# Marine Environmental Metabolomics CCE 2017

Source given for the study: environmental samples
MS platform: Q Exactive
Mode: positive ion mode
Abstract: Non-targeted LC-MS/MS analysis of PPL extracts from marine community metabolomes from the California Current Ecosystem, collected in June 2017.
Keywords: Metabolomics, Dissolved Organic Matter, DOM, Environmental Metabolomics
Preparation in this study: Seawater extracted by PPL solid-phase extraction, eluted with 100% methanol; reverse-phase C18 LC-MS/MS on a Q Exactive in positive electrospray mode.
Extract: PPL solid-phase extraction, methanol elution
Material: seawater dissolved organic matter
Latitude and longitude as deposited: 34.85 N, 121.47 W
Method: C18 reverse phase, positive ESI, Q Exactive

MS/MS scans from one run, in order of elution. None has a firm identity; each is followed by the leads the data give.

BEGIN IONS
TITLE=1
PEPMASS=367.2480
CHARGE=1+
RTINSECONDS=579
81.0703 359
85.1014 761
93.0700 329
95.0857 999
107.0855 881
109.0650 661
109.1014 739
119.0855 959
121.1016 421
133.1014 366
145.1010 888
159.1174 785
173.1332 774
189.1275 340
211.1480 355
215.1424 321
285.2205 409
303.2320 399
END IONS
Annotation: Fragments with one fitting formula: 173.1332 C13H17+, 121.1016 C9H13+, 119.0855 C9H11+, 109.1014 C8H13+, 109.0650 C7H9O+, 107.0855 C8H11+, 95.0857 C7H11+, 85.1014 C6H13+. No confident formula. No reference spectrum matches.

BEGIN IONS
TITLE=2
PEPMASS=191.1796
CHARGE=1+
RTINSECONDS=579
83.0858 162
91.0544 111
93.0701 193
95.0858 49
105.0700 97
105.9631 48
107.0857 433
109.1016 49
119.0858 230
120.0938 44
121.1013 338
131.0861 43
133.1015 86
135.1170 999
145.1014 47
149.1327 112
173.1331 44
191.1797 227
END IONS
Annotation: Fragments with one fitting formula: 149.1327 C11H17+, 135.1170 C10H15+, 121.1013 C9H13+, 119.0858 C9H11+, 107.0857 C8H11+, 93.0701 C7H9+, 91.0544 C7H7+, 83.0858 C6H11+. No confident formula. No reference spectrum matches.

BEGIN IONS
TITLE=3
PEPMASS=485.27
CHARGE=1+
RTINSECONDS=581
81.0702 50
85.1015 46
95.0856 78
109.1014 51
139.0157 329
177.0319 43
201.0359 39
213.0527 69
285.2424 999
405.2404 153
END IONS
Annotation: Fragments with one fitting formula: 109.1014 C8H13+, 95.0856 C7H11+. No confident formula. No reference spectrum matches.

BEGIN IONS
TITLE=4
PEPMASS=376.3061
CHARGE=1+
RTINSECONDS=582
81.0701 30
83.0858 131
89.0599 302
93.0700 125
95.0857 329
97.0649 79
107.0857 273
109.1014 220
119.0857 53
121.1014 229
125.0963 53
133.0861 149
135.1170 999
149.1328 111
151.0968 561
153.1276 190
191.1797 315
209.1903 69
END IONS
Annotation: Fragments with one fitting formula: 153.1276 C10H17O+, 151.0968 C6H15O4+, 135.1170 C10H15+, 121.1014 C9H13+, 109.1014 C8H13+, 107.0857 C8H11+, 95.0857 C7H11+, 89.0599 C4H9O2+. Often a marker: 89.0599 (polyethylene glycol unit); isomers are possible. No confident formula. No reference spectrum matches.

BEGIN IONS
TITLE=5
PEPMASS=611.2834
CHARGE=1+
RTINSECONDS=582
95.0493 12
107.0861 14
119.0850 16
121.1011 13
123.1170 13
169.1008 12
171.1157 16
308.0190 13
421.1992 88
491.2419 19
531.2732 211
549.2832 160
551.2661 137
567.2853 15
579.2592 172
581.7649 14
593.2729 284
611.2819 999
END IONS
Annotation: No confident formula. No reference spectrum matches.

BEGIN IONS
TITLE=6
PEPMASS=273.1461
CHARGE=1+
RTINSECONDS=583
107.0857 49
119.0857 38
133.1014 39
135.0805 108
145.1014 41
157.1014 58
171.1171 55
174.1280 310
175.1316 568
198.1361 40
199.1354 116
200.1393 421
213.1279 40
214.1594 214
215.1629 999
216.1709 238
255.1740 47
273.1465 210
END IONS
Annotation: Fragments with one fitting formula: 135.0805 C9H11O+. No confident formula. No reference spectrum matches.

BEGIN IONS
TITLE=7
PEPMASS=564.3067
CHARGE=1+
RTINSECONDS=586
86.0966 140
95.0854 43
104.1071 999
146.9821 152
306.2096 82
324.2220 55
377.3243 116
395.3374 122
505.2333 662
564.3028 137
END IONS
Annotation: Fragments with one fitting formula: 104.1071 C5H14NO+, 86.0966 C5H12N+. Often a marker: 104.1071 (choline); isomers are possible. No confident formula. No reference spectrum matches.

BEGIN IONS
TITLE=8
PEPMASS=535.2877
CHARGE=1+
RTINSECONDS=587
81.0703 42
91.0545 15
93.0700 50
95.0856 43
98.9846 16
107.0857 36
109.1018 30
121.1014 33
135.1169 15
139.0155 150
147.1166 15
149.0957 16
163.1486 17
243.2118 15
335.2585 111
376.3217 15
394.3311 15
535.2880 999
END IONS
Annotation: Fragments with one fitting formula: 163.1486 C12H19+, 147.1166 C11H15+, 121.1014 C9H13+, 109.1018 C8H13+, 107.0857 C8H11+, 95.0856 C7H11+, 93.0700 C7H9+, 81.0703 C6H9+. No confident formula. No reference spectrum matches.
